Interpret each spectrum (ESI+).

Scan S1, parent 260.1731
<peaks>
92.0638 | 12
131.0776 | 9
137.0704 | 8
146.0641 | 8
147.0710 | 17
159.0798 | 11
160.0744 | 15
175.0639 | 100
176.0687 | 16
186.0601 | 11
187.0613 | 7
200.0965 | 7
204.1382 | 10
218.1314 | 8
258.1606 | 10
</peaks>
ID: Likely calcium adduct ion: CaC15H26N+. This scan alone may not settle the call. Confidence 0.70. tR 464 s.

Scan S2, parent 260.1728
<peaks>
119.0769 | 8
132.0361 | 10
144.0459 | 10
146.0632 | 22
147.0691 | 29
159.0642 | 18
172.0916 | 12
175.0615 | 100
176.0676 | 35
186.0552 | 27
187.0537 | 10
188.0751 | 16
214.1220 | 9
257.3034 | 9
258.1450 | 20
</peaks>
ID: Likely calcium adduct ion: CaC15H26N+. This scan alone may not settle the call. Confidence 0.67. tR 503 s.

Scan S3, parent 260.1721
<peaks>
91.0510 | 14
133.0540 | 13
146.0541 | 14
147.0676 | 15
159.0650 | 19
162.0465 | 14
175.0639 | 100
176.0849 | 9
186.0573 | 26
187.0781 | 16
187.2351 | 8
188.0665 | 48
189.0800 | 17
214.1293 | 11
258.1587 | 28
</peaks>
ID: Likely calcium adduct ion: CaC15H26N+. This scan alone may not settle the call. Confidence 0.62. tR 453 s.

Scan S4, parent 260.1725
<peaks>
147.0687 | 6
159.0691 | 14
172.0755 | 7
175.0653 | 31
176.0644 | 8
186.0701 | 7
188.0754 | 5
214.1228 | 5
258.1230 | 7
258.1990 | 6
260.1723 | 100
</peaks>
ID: Likely calcium adduct ion: CaC15H26N+. This scan alone may not settle the call. Confidence 0.54. tR 485 s.

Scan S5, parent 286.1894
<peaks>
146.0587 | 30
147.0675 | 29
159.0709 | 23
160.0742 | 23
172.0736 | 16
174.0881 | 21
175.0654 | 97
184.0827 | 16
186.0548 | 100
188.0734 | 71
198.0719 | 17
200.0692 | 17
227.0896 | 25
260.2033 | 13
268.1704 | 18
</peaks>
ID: Likely calcium adduct ion: CaC17H28N+. This scan alone may not settle the call. Confidence 0.74. tR 460 s.

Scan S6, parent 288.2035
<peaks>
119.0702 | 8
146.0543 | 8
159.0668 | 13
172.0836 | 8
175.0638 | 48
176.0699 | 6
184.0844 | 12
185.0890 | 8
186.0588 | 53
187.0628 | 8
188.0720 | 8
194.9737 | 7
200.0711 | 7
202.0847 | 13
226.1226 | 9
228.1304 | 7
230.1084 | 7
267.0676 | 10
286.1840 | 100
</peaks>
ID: Likely calcium adduct ion: CaC17H30N+. Confidence 0.56. tR 447 s.

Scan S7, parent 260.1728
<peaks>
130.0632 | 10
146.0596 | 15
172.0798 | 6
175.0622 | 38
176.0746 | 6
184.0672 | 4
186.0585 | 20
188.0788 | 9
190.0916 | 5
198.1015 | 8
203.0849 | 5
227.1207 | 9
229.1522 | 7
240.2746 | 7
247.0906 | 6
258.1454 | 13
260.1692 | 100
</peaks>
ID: Likely calcium adduct ion: CaC15H26N+. This scan alone may not settle the call. Confidence 0.70. tR 506 s.

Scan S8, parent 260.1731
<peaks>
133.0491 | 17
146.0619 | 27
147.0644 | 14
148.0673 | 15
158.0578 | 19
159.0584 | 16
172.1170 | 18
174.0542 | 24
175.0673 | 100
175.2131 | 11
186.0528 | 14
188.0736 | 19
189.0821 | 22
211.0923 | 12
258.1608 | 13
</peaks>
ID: Likely calcium adduct ion: CaC15H26N+. This scan alone may not settle the call. Confidence 0.72. tR 472 s.

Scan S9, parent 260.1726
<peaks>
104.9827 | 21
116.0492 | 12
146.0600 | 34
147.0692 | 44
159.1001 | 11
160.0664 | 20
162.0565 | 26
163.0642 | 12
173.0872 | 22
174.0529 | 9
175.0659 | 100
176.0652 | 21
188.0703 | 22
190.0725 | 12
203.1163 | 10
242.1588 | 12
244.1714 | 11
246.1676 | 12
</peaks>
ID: Likely calcium adduct ion: CaC15H26N+. This scan alone may not settle the call. Confidence 0.53. tR 451 s.

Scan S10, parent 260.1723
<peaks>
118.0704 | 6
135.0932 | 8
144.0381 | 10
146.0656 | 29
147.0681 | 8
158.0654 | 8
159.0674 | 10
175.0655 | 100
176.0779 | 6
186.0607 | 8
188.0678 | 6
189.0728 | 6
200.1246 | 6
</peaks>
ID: Likely calcium adduct ion: CaC15H26N+. This scan alone may not settle the call. Confidence 0.54. tR 491 s.

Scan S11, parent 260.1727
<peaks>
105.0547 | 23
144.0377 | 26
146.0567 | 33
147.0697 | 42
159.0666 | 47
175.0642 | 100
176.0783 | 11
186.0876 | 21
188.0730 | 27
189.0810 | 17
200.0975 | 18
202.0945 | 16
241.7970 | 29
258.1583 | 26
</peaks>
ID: Likely calcium adduct ion: CaC15H26N+. This scan alone may not settle the call. Confidence 0.55. tR 502 s.

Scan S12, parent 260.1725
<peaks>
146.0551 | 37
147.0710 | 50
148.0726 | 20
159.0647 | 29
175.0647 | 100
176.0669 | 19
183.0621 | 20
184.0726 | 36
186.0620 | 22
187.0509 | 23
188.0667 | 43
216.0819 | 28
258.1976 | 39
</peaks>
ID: Likely calcium adduct ion: CaC15H26N+. This scan alone may not settle the call. Confidence 0.58. tR 495 s.

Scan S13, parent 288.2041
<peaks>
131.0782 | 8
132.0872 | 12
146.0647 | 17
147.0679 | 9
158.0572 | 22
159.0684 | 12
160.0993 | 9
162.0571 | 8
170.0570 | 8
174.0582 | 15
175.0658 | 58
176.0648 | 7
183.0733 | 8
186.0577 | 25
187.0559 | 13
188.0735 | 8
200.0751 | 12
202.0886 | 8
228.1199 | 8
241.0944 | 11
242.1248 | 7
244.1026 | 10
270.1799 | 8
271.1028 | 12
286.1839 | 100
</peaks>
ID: Likely calcium adduct ion: CaC17H30N+. Confidence 0.56. tR 449 s.

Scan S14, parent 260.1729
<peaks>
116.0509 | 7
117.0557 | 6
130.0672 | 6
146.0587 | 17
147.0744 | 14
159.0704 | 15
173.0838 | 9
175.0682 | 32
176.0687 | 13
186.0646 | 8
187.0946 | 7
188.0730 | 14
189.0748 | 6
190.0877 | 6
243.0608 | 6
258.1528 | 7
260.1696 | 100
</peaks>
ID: Likely calcium adduct ion: CaC15H26N+. This scan alone may not settle the call. Confidence 0.58. tR 443 s.

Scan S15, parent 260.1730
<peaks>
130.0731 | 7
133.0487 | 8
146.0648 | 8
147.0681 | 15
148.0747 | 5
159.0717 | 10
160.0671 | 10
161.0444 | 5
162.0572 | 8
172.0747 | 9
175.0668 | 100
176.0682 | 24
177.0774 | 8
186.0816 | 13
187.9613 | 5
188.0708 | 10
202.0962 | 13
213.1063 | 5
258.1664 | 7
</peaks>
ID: Likely calcium adduct ion: CaC15H26N+. This scan alone may not settle the call. Confidence 0.72. tR 470 s.

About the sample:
Species: Pseudomonas aeruginosa
Mass spectrometer: microTOF LC
Strain: PA14
Genotype: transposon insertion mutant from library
Extract: ethyl acetate/methanol
Data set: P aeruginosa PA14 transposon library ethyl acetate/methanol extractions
Tags: proteomics
